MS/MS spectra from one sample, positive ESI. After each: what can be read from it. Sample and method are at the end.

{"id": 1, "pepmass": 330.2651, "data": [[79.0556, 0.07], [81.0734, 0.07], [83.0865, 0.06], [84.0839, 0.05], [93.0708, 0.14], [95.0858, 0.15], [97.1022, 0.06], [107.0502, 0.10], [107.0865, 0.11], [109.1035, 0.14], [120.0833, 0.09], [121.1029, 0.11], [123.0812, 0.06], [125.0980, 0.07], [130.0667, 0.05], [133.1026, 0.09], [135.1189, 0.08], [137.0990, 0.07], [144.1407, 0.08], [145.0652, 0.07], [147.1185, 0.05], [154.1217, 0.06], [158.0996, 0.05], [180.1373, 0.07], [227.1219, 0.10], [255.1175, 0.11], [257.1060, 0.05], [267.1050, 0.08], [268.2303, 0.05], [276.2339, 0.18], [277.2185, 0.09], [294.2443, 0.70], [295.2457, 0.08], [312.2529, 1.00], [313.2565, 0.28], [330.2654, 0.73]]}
Ion C18H36NO4+, likely [M+H]+ of C18H35NO4; structure open. RT = 257 s

{"id": 2, "pepmass": 319.1658, "data": [[95.0866, 0.06, "C7H11+"], [106.0643, 0.04], [107.0512, 0.07], [108.0826, 0.05, "C7H10N+"], [120.0810, 0.07, "C8H10N+"], [124.0766, 0.06, "C7H10NO+"], [133.0637, 0.08], [134.0627, 0.14], [134.0974, 0.04, "C9H12N+"], [135.0655, 0.08, "C5H11O4+"], [135.1206, 0.05], [136.0744, 0.05], [138.0934, 0.06, "C8H12NO+"], [146.0600, 0.04], [147.1159, 0.04], [148.0763, 1.00, "C9H10NO+"], [149.0826, 0.11], [150.0883, 0.04], [166.0877, 0.69, "C9H12NO2+"], [171.0657, 0.04], [176.0718, 0.13, "C10H10NO2+"], [177.0770, 0.06], [178.0873, 0.04], [194.0818, 0.64, "C10H12NO3+"], [209.0685, 0.05], [211.0664, 0.05], [220.0594, 0.04], [228.1078, 0.05], [229.1331, 0.04], [256.1699, 0.04], [273.1562, 0.06]]}
Ion C17H23N2O4+, likely [M+H]+ of C17H22N2O4; structure open. RT = 264 s

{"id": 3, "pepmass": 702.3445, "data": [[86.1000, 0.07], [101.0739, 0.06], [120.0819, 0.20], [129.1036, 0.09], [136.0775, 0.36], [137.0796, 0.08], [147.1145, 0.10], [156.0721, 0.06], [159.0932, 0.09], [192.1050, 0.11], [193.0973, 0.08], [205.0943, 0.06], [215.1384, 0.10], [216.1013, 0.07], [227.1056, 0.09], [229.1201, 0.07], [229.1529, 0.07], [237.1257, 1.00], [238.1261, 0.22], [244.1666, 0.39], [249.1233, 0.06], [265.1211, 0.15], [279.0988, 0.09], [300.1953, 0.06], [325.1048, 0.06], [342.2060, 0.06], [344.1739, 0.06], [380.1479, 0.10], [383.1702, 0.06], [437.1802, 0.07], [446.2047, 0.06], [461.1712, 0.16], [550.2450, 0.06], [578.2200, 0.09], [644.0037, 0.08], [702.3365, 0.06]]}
By mass alone: 136.0775 C8H10NO+, 120.0819 C8H10N+. Often a marker: 136.0775 (tyrosine immonium), 120.0819 (phenylalanine immonium); isomers are possible. Formula: undetermined. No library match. RT = 248 s

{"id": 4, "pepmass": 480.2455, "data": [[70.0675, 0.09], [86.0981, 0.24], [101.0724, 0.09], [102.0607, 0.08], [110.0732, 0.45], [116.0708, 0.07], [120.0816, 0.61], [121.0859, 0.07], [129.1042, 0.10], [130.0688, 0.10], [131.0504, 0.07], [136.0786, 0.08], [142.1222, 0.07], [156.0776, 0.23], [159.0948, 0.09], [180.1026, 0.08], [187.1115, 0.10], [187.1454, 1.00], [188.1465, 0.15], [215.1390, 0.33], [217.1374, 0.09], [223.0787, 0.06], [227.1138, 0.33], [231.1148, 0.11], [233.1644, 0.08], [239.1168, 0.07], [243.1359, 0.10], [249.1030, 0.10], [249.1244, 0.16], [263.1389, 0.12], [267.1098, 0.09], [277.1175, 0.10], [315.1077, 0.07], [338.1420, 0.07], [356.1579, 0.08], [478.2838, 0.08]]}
By mass alone: 129.1042 C6H13N2O+, 120.0816 C8H10N+, 116.0708 C5H10NO2+, 101.0724 C4H9N2O+, 86.0981 C5H12N+. Often a marker: 120.0816 (phenylalanine immonium), 86.0981 (leucine or isoleucine immonium); isomers are possible. Formula: undetermined. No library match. RT = 242 s

{"id": 5, "pepmass": 415.2926, "data": [[86.0977, 1.00, "C5H12N+"], [87.1011, 0.09], [102.0559, 0.05, "C4H8NO2+"], [107.0498, 0.08, "C7H7O+"], [116.0715, 0.08, "C5H10NO2+"], [120.0819, 0.10, "C8H10N+"], [130.0668, 0.09, "C9H8N+"], [136.0753, 0.06], [143.1188, 0.93, "C7H15N2O+"], [156.0799, 0.08], [158.1213, 0.05], [159.0930, 0.11, "C10H11N2+"], [163.1055, 0.06], [165.0187, 0.11, "C8H5O4+"], [170.0588, 0.06], [171.1137, 0.22, "C8H15N2O2+"], [179.0345, 0.44, "C9H7O4+"], [191.0725, 0.06, "C11H11O3+"], [199.1878, 0.05], [231.0293, 0.07], [245.1875, 0.28, "C12H25N2O3+"], [249.0501, 0.06], [283.0625, 0.34], [285.0763, 0.33], [286.0897, 0.06], [325.0733, 0.19], [339.0615, 0.09], [343.0841, 0.37], [344.0829, 0.06], [355.0801, 0.07], [369.0638, 0.11], [375.0823, 0.22], [377.2841, 0.05], [387.0770, 0.35], [399.2032, 0.06], [413.2547, 0.19]]}
Ion C20H39N4O5+, likely [M+H]+ of C20H38N4O5; structure open. Likely class: Polypeptides. This scan alone may not settle the call. RT = 251 s

{"id": 6, "pepmass": 693.3798, "data": [[72.0825, 0.20, "C4H10N+"], [86.0974, 0.22, "C5H12N+"], [120.0813, 0.31, "C8H10N+"], [129.1045, 0.09], [136.0769, 1.00, "C8H10NO+"], [159.0945, 0.14], [187.0745, 0.14, "C8H7N6+"], [199.1837, 0.09], [201.1256, 0.23, "C9H17N2O3+"], [215.1406, 0.12, "C10H19N2O3+"], [219.1364, 0.15], [227.1775, 0.16, "C12H23N2O2+"], [229.1194, 0.65, "C10H17N2O4+"], [230.1223, 0.14], [233.1637, 0.18], [247.1415, 0.14, "C9H19N4O4+"], [249.1587, 0.10], [261.1593, 0.19], [277.1542, 0.09], [297.1795, 0.09, "C10H25N4O6+"], [300.1616, 0.13, "C18H22NO3+"], [322.1417, 0.10, "C15H20N3O5+"], [328.1869, 0.63], [329.1915, 0.28], [342.2007, 0.10], [350.1346, 0.89], [351.1410, 0.13], [435.2213, 0.14, "C16H31N6O8+"], [447.2580, 0.15, "C18H35N6O7+"], [463.2196, 0.27], [475.2572, 0.27], [576.3099, 0.15], [588.3421, 0.08, "C30H46N5O7+"], [622.0286, 0.10], [691.3865, 0.09], [693.3843, 0.12, "C33H53N6O10+ (precursor)"]]}
Ion C33H53N6O10+, likely [M+H]+ of C33H52N6O10; structure open. RT = 256 s

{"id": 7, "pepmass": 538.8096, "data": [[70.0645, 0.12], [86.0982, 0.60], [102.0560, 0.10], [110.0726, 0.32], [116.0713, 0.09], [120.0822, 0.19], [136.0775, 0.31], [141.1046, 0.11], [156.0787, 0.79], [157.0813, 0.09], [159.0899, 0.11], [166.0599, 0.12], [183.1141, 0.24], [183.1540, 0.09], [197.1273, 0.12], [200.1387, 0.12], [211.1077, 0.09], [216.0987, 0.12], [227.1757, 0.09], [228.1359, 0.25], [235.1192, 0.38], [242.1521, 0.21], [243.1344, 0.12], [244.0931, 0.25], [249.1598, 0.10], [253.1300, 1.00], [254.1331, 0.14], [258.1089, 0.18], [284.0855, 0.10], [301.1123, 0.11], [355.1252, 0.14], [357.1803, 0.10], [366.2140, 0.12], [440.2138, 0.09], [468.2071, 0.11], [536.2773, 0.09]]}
By mass alone: 136.0775 C8H10NO+, 120.0822 C8H10N+, 116.0713 C5H10NO2+, 102.0560 C4H8NO2+, 86.0982 C5H12N+, 70.0645 C4H8N+. Often a marker: 136.0775 (tyrosine immonium), 120.0822 (phenylalanine immonium), 86.0982 (leucine or isoleucine immonium); isomers are possible. Formula: undetermined. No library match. RT = 243 s

{"id": 8, "pepmass": 707.3970, "data": [[86.0985, 0.51], [120.0814, 0.26, "C8H10N+"], [201.1244, 0.16, "C9H17N2O3+"], [219.1333, 0.09], [229.1194, 0.60, "C10H17N2O4+"], [230.1226, 0.06], [233.1663, 0.43, "C14H21N2O+"], [234.1678, 0.07], [261.1603, 0.45], [262.1647, 0.09], [297.1811, 0.06], [314.2084, 0.13], [331.1687, 0.03], [342.2033, 1.00], [343.2046, 0.20], [344.2107, 0.03], [348.1942, 0.04], [366.2056, 0.08, "C18H28N3O5+"], [374.2444, 0.08], [376.1864, 0.20], [377.1926, 0.06], [410.2650, 0.04], [427.2899, 0.04], [444.2428, 0.03], [461.2758, 0.23], [462.2804, 0.05], [471.2573, 0.03], [479.2873, 0.04], [489.2725, 0.57], [490.2743, 0.20], [491.2766, 0.03], [574.3578, 0.10], [575.3634, 0.03], [602.3550, 0.22], [603.3584, 0.07], [707.4020, 0.08, "C34H55N6O10+ (precursor)"]]}
Ion C34H55N6O10+, likely [M+H]+ of C34H54N6O10; structure open. RT = 265 s

{"id": 9, "pepmass": 484.3019, "data": [[70.0682, 0.04], [72.0833, 0.05], [86.0981, 0.06, "C5H12N+"], [110.0721, 0.25, "C5H8N3+"], [120.0828, 0.08, "C8H10N+"], [121.0872, 0.03], [129.1030, 0.05, "C6H13N2O+"], [130.0675, 0.05], [136.0786, 0.06], [139.1146, 0.04], [155.1063, 0.04], [156.0785, 0.26, "C6H10N3O2+"], [159.0913, 0.04], [170.0600, 0.04, "C11H8NO+"], [175.1199, 0.08], [193.1253, 0.04], [195.1011, 0.04, "C9H13N3O2+•"], [229.1182, 0.03, "C10H17N2O4+"], [250.1054, 0.04, "C8H16N3O6+"], [283.0654, 0.04], [339.1364, 0.04], [420.2775, 0.06], [436.2769, 0.05], [438.2986, 0.19, "C23H40N3O5+ loss of CH2O2"], [439.2955, 0.08], [440.3020, 0.03], [464.2441, 0.04], [464.3166, 0.10], [465.3218, 0.04], [466.2973, 0.11, "C24H40N3O6+ loss of H2O"], [467.2877, 0.04], [468.3038, 0.03], [482.1847, 0.03], [482.2299, 0.05], [482.2898, 0.16], [484.3021, 1.00, "C24H42N3O7+ (precursor)"]]}
Ion formula probably C24H42N3O7+. This scan alone may not settle the call. RT = 257 s

{"id": 10, "pepmass": 397.1801, "data": [[86.0975, 0.01], [117.0700, 0.01], [120.0815, 0.02], [121.1020, 0.02], [129.0710, 0.01], [130.0655, 0.02], [137.0848, 0.01], [147.0695, 0.02], [148.0773, 0.08, "C9H10NO+"], [150.0922, 0.01], [159.0891, 0.01], [163.1007, 0.02], [164.1092, 0.02], [176.1073, 0.12, "C11H14NO+"], [177.1024, 0.02], [178.1233, 0.02], [188.1076, 0.02], [190.1221, 0.03], [192.1038, 0.02], [192.1393, 0.14, "C12H18NO+"], [193.1416, 0.01], [201.0987, 0.01], [205.1021, 0.01], [206.1563, 0.01], [216.1407, 0.14, "C14H18NO+"], [217.1413, 0.02], [234.1497, 1.00, "C14H20NO2+"], [235.1534, 0.18], [236.1534, 0.01], [355.0802, 0.02], [360.2510, 0.02], [373.0886, 0.02], [377.2807, 0.03], [395.2082, 0.01], [395.2481, 0.01], [395.3003, 0.01]]}
Ion formula probably C19H29N2O5S+. Likely class: Carboxylic acids and derivatives. RT = 250 s

{"id": 11, "pepmass": 311.0813, "data": [[80.0518, 0.01], [81.0706, 0.01], [92.0510, 0.23, "C6H6N+ (piece *c1ccc(N)cc1)"], [93.0707, 0.02], [99.0554, 0.02], [105.0717, 0.02], [107.0503, 0.02], [108.0459, 0.44, "C6H6NO+"], [109.0490, 0.02], [110.0629, 0.04], [124.0546, 0.01], [125.0579, 0.02], [127.0514, 0.05, "C5H7N2O2+"], [140.0461, 0.02], [141.0544, 0.03], [154.0624, 0.16, "C6H8N3O2+ (piece *Nc1cc(OC)nc(OC)n1)"], [155.0716, 0.07, "C8H11O3+"], [156.0123, 0.49, "C6H6NO2S+ (piece *S(=O)(=O)c1ccc(N)cc1)"], [156.0457, 0.02], [156.0778, 1.00, "C6H10N3O2+ (piece *Nc1cc(OC)nc(OC)n1)"], [157.0145, 0.05], [157.0821, 0.09], [158.0071, 0.02], [158.0817, 0.03], [173.0604, 0.09], [177.0537, 0.01], [181.1053, 0.01], [218.0246, 0.12, "C6H8N3O4S+ (piece *S(=O)(=O)Nc1cc(OC)nc(OC)n1)"], [229.0735, 0.01], [230.0820, 0.05], [231.1095, 0.02], [236.0365, 0.01], [245.1039, 0.13, "C12H13N4O2+ loss of H2O2S"], [246.1132, 0.02], [309.1697, 0.01], [311.0818, 0.23, "C12H15N4O4S+ (precursor)"]]}
[M+H]+ of C12H14N4O4S, probably Sulfadimethoxine, COc1cc(NS(=O)(=O)c2ccc(N)cc2)nc(OC)n1. RT = 266 s.
Chance of each structure for C12H14N4O4S [M+H]+: 79% Sulfadimethoxine, COc1cc(NS(=O)(=O)c2ccc(N)cc2)nc(OC)n1 | 9% sulphamoprine, COc1cc(OC)nc(NS(=O)(=O)c2ccc(N)cc2)n1 | 5% Sulfadoxine, COc1ncnc(NS(=O)(=O)c2ccc(N)cc2)c1OC | 7% other

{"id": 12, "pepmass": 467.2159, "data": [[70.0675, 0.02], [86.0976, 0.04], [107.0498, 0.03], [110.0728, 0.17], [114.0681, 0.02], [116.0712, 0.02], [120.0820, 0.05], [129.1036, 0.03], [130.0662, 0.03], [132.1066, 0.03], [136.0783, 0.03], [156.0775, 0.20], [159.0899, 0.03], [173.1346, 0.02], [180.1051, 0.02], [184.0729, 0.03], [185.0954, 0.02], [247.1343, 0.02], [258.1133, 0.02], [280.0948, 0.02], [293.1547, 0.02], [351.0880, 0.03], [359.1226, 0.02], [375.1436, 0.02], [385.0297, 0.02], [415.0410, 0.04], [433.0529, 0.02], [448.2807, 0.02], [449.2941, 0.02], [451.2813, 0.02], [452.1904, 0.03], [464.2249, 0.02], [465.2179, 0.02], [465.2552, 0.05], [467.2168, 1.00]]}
By mass alone: 173.1346 C13H17+, 130.0662 C9H8N+, 120.0820 C8H10N+, 116.0712 C5H10NO2+, 86.0976 C5H12N+. Often a marker: 130.0662 (indole methylene), 120.0820 (phenylalanine immonium); isomers are possible. Formula: undetermined. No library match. RT = 253 s

{"id": 13, "pepmass": 465.1999, "data": [[70.0673, 0.04], [84.0823, 0.05, "C5H10N+"], [86.0978, 0.10, "C5H12N+"], [109.1030, 0.03, "C8H13+"], [110.0725, 0.37], [111.0761, 0.04], [120.0817, 0.16, "C8H10N+"], [125.0958, 0.04], [129.1018, 0.04], [130.0868, 0.04, "C6H12NO2+"], [131.0879, 0.03], [136.0636, 0.04], [136.0772, 0.04, "C8H10NO+"], [137.0618, 0.05, "C8H9O2+"], [150.0571, 0.08, "C8H8NO2+"], [156.0784, 0.46, "C9H11NNa+"], [157.0793, 0.04], [159.0915, 0.07, "C8H12N2Na+"], [171.1011, 0.04, "C7H16NaO3+"], [173.0974, 0.04, "C12H13O+"], [188.0724, 0.06, "C11H10NO2+"], [261.1600, 0.05], [276.0769, 0.04], [283.2069, 0.04], [285.0951, 0.03], [285.1549, 0.04], [344.1674, 0.18, "C23H22NO2+"], [345.1711, 0.09], [360.1648, 0.04, "C23H22NO3+"], [363.1136, 0.04], [367.1399, 0.04], [420.2805, 0.09], [463.1765, 0.05], [463.2280, 0.04], [463.2668, 0.07], [465.2030, 1.00, "C24H30N2NaO6+ (precursor)"]]}
Ion C24H30N2NaO6+, likely [M+Na]+ of C24H30N2O6; structure open. Likely class: Cinnamic acids and derivatives. This ion alone may not settle the call. RT = 262 s

{"id": 14, "pepmass": 358.2706, "data": [[84.0805, 0.08, "C5H10N+"], [86.0976, 1.00, "C5H12N+"], [105.0704, 0.05, "C8H9+"], [107.0503, 0.07, "C7H7O+"], [116.0697, 0.06], [120.0797, 0.07], [130.0653, 0.09, "C9H8N+"], [146.0628, 0.07], [199.1818, 0.46, "C11H23N2O+"], [200.1878, 0.06], [239.1215, 0.05], [245.1870, 0.22, "C12H25N2O3+"], [285.0766, 0.06], [311.1589, 0.05], [313.1538, 0.07]]}
Ion C18H36N3O4+, likely [M+H]+ of C18H35N3O4; structure open. RT = 241 s.
Chance of each structure for C18H35N3O4 [M+H]+: 15% Leu-leu-leu, CC(C)CC(N)C(=O)NC(CC(C)C)C(=O)NC(CC(C)C)C(=O)O | 4% Ile-Ile-Ile, CCC(C)C(N)C(=O)NC(C(=O)NC(C(=O)O)C(C)CC)C(C)CC | 81% other

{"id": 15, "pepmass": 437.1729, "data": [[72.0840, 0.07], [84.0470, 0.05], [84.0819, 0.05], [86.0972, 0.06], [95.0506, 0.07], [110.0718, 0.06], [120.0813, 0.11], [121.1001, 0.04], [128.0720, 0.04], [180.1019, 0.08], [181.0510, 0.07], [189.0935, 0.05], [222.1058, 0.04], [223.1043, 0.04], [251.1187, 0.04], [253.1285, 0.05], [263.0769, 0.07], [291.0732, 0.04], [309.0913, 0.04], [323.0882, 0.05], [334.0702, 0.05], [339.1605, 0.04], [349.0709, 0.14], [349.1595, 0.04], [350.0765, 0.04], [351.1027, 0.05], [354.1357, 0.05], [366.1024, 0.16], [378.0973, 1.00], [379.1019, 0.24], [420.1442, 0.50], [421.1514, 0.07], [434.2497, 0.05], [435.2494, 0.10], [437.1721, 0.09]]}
By mass alone: 120.0813 C8H10N+, 95.0506 C6H7O+, 86.0972 C5H12N+, 84.0819 C5H10N+. Formula candidates: C22H26N2NaO6+ (score 0.13, explains 84%). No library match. RT = 253 s

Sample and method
Sample origin: Mus musculus
Mass spectrometer: maXis
Study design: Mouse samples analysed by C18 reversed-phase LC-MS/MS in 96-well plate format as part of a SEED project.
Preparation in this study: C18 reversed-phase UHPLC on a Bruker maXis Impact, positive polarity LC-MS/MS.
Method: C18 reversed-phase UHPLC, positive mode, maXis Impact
Study: SEED - select analysis files
